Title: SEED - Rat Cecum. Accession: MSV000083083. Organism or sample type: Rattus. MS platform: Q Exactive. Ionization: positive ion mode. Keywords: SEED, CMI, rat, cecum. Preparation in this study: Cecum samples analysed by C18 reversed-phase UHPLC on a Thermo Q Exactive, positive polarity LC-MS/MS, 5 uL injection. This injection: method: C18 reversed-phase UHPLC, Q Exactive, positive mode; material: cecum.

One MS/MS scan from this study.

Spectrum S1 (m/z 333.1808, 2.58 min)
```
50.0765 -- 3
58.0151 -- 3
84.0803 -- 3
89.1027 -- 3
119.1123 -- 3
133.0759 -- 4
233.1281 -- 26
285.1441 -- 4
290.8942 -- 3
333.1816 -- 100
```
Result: Best ion formula, uncertain: C18H25N2O4+. This scan alone may not settle the call.
Annotated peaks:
- 84.0803 = C5H10N+
- 133.0759 = C8H9N2+
- 233.1281 = C13H17N2O2+
- 333.1816 = C18H25N2O4+ precursor
